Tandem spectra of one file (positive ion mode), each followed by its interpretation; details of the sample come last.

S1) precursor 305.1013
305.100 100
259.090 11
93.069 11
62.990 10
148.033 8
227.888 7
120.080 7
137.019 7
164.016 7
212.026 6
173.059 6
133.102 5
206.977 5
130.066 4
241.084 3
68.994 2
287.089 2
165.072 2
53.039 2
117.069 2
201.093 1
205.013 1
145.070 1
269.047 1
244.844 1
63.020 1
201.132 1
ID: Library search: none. Formula: undetermined. Losses from the precursor: H2O to 287.089, CH2O2 + H2O to 241.084, C5H8O4 to 173.059. By mass alone: 120.080 C8H10N+, 117.069 C9H9+, 93.069 C7H9+, 53.039 C4H5+. Often a marker: 120.080 (phenylalanine immonium); isomers are possible. Observed at 224 s.

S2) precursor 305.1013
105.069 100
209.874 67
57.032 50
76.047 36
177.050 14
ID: Tentative composition C14H18NaO6+. Observed at 224 s.
Peak formulas, by exact mass: 57.032 C3H5O+ | 105.069 C8H9+
Chance of each structure for C14H18O6 [M+Na]+: CCC(=O)c1oc(CCC(=O)OC)c(C(=O)OC)c1C, p=0.24 | other, p=0.76

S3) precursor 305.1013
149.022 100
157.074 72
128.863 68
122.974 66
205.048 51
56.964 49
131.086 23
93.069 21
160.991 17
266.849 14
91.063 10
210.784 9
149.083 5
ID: Ion formula C14H18NaO6+; adduct and structure open. Another ion of the same compound would help confirm this. Much of the strong signal is not assigned to this ion. Observed at 226 s.

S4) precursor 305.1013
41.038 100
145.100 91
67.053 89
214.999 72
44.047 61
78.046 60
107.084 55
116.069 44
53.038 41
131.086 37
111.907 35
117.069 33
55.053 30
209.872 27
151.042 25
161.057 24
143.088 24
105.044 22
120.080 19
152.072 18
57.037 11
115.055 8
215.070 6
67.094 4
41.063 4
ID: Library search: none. Formula: undetermined. By mass alone: 145.100 C11H13+, 120.080 C8H10N+, 117.069 C9H9+, 105.044 C6H5N2+, 67.053 C5H7+, 55.053 C4H7+, 53.038 C4H5+, 41.038 C3H5+. Often a marker: 120.080 (phenylalanine immonium); isomers are possible. Observed at 221 s.

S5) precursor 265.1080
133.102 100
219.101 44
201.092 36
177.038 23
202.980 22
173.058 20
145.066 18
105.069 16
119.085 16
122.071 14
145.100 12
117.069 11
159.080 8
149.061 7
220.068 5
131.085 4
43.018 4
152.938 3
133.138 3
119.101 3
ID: Ion formula C14H17O5+; adduct and structure open. This scan alone may not settle the call. Observed at 223 s.

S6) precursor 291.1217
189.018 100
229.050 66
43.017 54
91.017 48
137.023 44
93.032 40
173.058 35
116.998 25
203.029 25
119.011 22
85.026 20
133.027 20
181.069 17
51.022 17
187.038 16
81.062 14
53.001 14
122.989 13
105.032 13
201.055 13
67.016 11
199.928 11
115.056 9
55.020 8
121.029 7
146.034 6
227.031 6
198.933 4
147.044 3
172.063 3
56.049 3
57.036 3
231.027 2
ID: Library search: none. Formula: undetermined. By mass alone: 51.022 C4H3+, 43.017 C2H3O+. Observed at 223 s.

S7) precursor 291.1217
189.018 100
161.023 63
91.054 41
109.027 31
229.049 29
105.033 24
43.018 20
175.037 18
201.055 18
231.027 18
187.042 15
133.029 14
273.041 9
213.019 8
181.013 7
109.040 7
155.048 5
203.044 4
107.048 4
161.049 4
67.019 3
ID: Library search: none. Formula: undetermined. By mass alone: 91.054 C7H7+, 43.018 C2H3O+. Often a marker: 91.054 (benzyl or tropylium); isomers are possible. Observed at 221 s.

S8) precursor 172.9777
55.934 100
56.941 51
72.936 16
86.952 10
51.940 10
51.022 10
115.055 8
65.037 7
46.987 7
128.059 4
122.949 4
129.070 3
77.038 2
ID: Reads as inorganic or metal-containing ion. Observed at 220 s.

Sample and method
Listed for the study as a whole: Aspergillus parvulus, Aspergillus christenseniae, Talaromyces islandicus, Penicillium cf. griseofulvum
MS platform: 6545 Q-TOF LC/MS
Data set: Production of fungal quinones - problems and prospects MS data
